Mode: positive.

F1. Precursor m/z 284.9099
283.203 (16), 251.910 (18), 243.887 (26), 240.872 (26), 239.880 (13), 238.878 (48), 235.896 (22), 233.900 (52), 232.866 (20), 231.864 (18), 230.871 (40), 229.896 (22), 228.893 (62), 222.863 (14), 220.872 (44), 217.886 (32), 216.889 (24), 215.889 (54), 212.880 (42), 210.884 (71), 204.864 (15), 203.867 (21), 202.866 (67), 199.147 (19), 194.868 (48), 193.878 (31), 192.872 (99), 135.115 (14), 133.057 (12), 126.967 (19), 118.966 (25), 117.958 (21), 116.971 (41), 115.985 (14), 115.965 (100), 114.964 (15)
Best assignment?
Likely inorganic or metal-containing ion. Observed at 11.3 min.

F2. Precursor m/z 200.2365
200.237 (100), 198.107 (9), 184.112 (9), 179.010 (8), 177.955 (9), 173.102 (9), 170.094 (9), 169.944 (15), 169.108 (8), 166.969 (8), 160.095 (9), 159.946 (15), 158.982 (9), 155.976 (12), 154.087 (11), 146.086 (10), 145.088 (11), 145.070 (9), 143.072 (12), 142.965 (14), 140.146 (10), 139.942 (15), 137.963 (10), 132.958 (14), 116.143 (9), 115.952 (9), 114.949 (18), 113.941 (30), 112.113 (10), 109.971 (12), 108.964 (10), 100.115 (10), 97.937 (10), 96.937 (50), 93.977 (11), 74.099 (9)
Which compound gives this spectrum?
Low-mass fragments fit 116.143 C7H18N+. Observed at 14.0 min.

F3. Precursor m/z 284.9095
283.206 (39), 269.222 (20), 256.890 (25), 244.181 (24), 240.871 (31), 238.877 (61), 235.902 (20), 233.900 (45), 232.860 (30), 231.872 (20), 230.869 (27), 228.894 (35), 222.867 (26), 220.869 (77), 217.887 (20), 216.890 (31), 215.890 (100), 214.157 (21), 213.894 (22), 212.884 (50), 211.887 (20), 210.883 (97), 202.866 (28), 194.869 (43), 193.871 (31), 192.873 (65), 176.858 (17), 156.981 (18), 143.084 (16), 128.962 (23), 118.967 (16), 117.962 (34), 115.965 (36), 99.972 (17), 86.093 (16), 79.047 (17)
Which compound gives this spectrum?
Likely inorganic or metal-containing ion. A better scan would help confirm this. Observed at 13.7 min.

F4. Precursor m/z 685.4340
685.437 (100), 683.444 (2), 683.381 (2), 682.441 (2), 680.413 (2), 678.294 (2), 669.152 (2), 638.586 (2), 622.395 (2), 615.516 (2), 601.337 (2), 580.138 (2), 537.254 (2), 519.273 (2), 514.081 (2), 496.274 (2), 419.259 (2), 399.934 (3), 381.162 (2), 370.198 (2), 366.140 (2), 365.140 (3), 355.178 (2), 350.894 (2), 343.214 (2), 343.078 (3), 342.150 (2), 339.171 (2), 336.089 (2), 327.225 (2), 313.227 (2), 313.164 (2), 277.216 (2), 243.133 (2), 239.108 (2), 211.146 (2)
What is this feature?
Best ion formula, uncertain: C42H63NaO4P+. Another ion of the same compound would help confirm this. Observed at 11.5 min.

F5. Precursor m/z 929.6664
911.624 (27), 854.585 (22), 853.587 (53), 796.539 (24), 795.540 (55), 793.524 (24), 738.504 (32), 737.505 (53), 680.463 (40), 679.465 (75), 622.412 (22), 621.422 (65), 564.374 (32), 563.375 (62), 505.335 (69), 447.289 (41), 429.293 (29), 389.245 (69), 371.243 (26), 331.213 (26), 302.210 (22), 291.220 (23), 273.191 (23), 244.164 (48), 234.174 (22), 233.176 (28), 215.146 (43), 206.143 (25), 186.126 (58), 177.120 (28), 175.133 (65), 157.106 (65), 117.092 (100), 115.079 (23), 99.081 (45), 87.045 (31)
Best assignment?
Low-mass fragments fit 87.045 C4H7O2+. Observed at 11.0 min.

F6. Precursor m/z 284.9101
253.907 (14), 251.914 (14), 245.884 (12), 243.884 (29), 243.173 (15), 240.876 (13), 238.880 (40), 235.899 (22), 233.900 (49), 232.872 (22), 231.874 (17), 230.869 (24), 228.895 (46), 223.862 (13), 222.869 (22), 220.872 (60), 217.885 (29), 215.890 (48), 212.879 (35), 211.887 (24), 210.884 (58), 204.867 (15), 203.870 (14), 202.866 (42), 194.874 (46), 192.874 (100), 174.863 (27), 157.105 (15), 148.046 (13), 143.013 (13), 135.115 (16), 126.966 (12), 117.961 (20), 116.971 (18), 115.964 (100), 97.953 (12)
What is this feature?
Likely inorganic or metal-containing ion. Observed at 11.7 min.

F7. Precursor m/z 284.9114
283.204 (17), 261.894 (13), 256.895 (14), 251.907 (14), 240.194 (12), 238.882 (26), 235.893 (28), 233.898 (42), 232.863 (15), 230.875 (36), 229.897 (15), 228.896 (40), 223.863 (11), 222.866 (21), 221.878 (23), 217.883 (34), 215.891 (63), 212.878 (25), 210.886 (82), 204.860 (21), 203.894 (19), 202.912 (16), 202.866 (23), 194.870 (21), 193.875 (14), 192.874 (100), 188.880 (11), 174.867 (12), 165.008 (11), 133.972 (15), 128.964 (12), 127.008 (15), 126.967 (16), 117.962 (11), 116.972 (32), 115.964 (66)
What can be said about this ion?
Likely inorganic or metal-containing ion. Observed at 12.4 min.

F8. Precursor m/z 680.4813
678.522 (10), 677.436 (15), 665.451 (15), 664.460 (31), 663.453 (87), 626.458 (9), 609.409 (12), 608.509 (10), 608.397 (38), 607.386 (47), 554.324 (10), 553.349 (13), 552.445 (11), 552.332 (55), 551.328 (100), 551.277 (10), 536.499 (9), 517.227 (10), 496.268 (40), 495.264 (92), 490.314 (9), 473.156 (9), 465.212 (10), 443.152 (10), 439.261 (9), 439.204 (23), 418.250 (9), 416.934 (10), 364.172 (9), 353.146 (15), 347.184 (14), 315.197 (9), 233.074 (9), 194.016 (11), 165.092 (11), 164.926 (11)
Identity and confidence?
[M+NH4]+ of C42H63O4P, probably Tris(2,4-di-tert-butylphenyl)phosphate, CC(C)(C)c1ccc(OP(=O)(Oc2ccc(C(C)(C)C)cc2C(C)(C)C)Oc2ccc(C(C)(C)C)cc2C(C)(C)C)c(C(C)(C)C)c1. Observed at 11.6 min.
Peaks:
418.250 C24H37NO3P+
439.204 C26H32O4P+
490.314 C28H45NO4P+
495.264 C30H40O4P+
551.328 C34H48O4P+
553.349 C34H50O4P+
607.386 C38H56O4P+
609.409 C38H58O4P+
663.453 C42H64O4P+
Chance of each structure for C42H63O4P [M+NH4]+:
Tris(2,4-di-tert-butylphenyl)phosphate, CC(C)(C)c1ccc(OP(=O)(Oc2ccc(C(C)(C)C)cc2C(C)(C)C)Oc2ccc(C(C)(C)C)cc2C(C)(C)C)c(C(C)(C)C)c1: 74%
something else: 26%

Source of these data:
Source given for the study: environmental samples
Mass spectrometer: maXis
Preparation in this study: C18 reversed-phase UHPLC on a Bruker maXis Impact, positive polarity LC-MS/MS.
Setting: cave
Material: bacterial isolate
Title: Cave Bacteria Metabolic Profiling
